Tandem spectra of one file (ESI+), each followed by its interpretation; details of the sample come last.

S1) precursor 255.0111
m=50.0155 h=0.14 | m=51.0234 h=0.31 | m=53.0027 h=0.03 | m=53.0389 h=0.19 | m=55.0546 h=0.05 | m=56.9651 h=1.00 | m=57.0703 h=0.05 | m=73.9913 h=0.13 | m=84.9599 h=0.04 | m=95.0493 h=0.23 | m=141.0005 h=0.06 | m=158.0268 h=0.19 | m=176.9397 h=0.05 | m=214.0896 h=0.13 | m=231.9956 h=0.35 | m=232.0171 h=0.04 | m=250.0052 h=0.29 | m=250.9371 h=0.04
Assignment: Fragments with one fitting formula: 53.0389 C4H5+, 51.0234 C4H3+. No confident formula. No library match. Retention 347 s.

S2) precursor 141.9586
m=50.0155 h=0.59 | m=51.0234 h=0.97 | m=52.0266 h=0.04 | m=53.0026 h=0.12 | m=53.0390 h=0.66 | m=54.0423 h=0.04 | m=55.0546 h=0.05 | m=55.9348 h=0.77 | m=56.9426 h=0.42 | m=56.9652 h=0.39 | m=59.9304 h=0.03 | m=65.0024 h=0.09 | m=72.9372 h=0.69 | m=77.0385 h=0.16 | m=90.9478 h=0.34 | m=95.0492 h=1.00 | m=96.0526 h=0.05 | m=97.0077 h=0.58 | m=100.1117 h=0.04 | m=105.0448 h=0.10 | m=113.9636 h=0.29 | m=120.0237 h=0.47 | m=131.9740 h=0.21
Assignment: Probably not a sample metabolite as such: iron adduct ion, FeC3H4NO2+. (p = 0.97). Retention 348 s.

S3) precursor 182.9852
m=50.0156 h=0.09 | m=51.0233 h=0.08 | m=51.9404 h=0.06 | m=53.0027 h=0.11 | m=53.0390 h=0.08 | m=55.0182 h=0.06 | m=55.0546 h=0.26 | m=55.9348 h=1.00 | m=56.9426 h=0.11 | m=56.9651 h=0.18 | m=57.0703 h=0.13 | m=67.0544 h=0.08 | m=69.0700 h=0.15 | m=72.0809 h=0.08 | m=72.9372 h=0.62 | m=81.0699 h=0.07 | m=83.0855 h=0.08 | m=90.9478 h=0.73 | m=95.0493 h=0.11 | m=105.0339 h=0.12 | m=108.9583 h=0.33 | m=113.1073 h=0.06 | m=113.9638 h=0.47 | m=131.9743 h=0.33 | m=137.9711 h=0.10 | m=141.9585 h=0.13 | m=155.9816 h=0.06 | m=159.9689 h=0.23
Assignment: Likely inorganic or metal-containing ion. (p = 0.80). Retention 348 s.

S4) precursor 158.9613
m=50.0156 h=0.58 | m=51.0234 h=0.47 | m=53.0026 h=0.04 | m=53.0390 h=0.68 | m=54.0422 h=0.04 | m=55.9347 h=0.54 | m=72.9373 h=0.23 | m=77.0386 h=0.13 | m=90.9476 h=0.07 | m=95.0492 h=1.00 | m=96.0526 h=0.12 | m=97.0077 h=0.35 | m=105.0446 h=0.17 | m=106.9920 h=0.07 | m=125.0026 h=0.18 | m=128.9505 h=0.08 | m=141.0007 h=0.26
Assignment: No confident formula. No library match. Retention 350 s.

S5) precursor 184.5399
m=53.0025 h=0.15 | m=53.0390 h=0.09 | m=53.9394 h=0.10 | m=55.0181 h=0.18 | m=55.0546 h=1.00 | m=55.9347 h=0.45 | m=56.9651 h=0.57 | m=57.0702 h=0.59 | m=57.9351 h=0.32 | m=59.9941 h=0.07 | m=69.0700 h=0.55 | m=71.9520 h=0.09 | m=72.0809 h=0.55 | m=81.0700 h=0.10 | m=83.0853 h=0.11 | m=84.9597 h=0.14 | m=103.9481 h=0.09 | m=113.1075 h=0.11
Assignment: No confident formula. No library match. Retention 351 s.

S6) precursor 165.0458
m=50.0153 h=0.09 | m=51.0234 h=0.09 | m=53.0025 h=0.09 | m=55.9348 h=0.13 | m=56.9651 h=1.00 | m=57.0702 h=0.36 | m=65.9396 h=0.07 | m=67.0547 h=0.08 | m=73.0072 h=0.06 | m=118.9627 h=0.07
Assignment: Fragments with one fitting formula: 51.0234 C4H3+. No confident formula. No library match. Retention 351 s.

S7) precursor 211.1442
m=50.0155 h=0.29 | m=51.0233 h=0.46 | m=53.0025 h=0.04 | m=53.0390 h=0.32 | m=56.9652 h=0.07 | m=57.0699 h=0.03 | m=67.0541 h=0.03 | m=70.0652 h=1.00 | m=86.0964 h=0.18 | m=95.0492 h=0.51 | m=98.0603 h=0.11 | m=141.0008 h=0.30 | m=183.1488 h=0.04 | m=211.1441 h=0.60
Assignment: Tentatively Cyclo(proline-leucine), CC(C)CC1NC(=O)C2CCCN2C1=O or a related isomer (C11H18N2O2, [M+H]+). Class: Carboxylic acids and derivatives. (p = 0.63). Retention 351 s.
Possible structures for C11H18N2O2 [M+H]+ (probability): Cyclo(proline-leucine), CC(C)CC1NC(=O)C2CCCN2C1=O (0.40); CC(C)C1CC(=O)N2CCCC2C(=O)N1 (0.04); other (0.56)
Peak formulas, by exact mass: 211.1441: precursor; 98.0603: C5H8NO+ (C6H11NO lost); 95.0492: C6H7O+ (C5H12N2O lost); 86.0964: C5H12N+ (C6H7NO2 lost); 70.0652: C4H8N+ (C7H11NO2 lost); 53.0390: C4H5+ (C7H14N2O2 lost); 51.0233: C4H3+ (C7H16N2O2 lost); 50.0155: C4H2+•

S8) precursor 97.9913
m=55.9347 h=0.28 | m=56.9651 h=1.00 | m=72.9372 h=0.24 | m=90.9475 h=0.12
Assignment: Likely inorganic or metal-containing ion. (p = 0.80). Retention 352 s.

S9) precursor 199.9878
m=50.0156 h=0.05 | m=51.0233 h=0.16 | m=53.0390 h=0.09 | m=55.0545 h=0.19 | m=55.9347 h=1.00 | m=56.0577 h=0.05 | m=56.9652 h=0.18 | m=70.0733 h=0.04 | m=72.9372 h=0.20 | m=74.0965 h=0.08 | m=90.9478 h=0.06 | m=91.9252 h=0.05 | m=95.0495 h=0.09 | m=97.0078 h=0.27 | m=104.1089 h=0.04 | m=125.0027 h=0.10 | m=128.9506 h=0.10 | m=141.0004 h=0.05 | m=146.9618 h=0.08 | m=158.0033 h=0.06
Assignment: Probably not a sample metabolite as such: iron adduct ion, FeC5H8N2O3+. (p = 0.50). Retention 352 s.

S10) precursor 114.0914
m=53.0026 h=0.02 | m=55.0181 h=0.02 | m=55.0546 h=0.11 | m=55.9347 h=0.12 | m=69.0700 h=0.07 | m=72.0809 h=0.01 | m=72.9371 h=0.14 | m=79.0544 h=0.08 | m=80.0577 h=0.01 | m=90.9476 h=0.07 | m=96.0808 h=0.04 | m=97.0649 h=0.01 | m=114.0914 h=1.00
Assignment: The ion is C6H12NO+. (p = 1.00). Retention 353 s.
Peak formulas, by exact mass: 114.0914: precursor; 97.0649: C6H9O+ (NH3 lost); 96.0808: C6H10N+ (H2O lost); 79.0544: C6H7+ (H2O + NH3 lost); 72.0809: C4H10N+ (C2H2O lost); 69.0700: C5H9+ (CH3NO lost); 55.0546: C4H7+ (C2H5NO lost); 55.0181: C3H3O+ (C3H9N lost); 53.0026: C3HO+ (C3H11N lost)

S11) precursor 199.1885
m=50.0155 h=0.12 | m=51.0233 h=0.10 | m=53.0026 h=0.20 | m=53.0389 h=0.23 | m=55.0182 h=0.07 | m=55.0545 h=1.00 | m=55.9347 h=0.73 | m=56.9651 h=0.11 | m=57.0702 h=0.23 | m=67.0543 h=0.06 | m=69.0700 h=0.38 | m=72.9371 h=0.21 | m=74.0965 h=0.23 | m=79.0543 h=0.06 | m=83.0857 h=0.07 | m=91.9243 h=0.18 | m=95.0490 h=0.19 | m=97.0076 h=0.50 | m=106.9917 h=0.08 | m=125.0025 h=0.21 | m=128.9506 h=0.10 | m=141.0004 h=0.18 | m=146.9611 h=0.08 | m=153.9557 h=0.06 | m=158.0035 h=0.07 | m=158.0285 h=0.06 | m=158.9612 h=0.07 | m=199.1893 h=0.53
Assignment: Fragments with one fitting formula: 74.0965 C4H12N+. No confident formula. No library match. Retention 353 s.

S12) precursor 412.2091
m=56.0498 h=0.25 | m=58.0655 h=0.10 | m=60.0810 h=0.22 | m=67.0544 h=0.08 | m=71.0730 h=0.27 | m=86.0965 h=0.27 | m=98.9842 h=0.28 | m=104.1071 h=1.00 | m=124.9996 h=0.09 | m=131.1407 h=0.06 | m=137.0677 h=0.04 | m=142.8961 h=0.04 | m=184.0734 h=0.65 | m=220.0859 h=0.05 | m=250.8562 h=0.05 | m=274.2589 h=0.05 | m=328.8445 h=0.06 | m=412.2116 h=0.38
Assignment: A weak lead: LPC 9:1;O, C17H34NO8P, [M+H]+. (p = 0.73). Retention 355 s.
Peak formulas, by exact mass: 412.2116: precursor; 184.0734: C5H15NO4P+; 124.9996: C2H6O4P+; 104.1071: C5H14NO+; 98.9842: H4O4P+; 86.0965: C5H12N+; 67.0544: C5H7+; 60.0810: C3H10N+; 58.0655: C3H8N+; 56.0498: C3H6N+

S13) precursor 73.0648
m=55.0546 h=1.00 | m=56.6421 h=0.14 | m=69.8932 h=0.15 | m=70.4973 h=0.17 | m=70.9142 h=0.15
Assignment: Likely formula C4H8O ([M+H]+, ion C4H9O+). (p = 0.77). Retention 356 s.
Possible structures for C4H8O [M+H]+ (probability): 2-methylpropanal, CC(C)C=O (0.31); Butanone, CCC(C)=O (0.13); Butanal, CCCC=O (0.09); other (0.47)
Peak formulas, by exact mass: 55.0546: C4H7+ (H2O lost)

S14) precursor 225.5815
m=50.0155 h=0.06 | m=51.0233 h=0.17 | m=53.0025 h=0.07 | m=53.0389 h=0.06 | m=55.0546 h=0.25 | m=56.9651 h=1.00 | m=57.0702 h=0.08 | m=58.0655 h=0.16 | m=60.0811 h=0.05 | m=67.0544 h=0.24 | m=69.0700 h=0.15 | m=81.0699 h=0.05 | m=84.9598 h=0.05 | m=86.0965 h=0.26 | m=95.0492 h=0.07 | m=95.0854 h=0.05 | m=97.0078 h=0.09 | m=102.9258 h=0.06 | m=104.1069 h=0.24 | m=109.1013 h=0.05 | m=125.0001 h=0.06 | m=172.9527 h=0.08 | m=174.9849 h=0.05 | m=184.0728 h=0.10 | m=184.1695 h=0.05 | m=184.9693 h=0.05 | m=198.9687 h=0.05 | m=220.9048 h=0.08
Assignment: No confident formula. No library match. Retention 356 s.

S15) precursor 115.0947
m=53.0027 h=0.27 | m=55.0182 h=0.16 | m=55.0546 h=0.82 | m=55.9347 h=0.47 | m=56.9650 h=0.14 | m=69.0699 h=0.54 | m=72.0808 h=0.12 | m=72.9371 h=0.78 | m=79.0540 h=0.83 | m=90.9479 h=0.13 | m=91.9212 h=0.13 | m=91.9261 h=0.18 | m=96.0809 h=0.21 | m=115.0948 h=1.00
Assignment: [M+H]+ of C6H11NO; best candidate, uncertain: Caprolactam, OC1=NCCCCC1. What was isolated is the M+1 isotope of that ion. (p = 0.67). Retention 357 s.

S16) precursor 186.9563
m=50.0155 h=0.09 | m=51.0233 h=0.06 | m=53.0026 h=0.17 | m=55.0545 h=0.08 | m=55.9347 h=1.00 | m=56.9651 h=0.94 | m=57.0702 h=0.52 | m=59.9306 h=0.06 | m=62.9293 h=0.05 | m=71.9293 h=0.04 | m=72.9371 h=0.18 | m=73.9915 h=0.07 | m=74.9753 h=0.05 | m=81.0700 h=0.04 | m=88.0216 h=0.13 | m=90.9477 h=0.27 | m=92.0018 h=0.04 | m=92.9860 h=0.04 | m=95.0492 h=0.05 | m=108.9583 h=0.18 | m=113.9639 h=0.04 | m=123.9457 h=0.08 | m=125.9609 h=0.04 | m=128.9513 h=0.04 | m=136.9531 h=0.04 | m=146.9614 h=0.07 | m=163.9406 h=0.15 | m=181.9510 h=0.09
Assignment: Likely inorganic or metal-containing ion. (p = 0.80). Retention 358 s.

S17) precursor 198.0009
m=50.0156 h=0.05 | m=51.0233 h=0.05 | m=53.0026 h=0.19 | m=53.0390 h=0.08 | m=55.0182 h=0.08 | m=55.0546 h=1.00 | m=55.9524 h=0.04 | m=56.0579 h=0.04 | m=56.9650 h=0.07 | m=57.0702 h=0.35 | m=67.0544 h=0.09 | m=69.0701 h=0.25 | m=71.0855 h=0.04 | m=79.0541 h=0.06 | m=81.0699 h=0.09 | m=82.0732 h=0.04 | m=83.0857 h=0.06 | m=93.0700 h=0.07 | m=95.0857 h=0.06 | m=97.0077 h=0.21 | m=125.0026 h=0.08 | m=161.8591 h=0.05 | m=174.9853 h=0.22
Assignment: No confident formula. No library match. Retention 358 s.

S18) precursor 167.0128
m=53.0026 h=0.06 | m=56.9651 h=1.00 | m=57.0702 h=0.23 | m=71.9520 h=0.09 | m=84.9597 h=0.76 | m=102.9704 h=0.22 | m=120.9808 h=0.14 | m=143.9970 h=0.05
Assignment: Likely inorganic or metal-containing ion. (p = 0.80). Retention 359 s.

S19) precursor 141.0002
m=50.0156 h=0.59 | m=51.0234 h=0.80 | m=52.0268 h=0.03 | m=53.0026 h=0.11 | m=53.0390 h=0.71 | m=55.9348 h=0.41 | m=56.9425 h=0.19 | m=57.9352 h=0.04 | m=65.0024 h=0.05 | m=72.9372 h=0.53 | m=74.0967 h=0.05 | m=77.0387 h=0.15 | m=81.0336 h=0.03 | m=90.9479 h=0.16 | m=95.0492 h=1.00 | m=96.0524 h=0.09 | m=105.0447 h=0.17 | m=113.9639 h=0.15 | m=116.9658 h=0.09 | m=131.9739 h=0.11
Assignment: The ion is C6H5O2S+. Much of the strong signal is not assigned to this ion. Retention 359 s.

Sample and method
Sample origin: Homo sapiens
MS platform: Q Exactive
Clinical group: first episode psychosis
Material: plasma
Title: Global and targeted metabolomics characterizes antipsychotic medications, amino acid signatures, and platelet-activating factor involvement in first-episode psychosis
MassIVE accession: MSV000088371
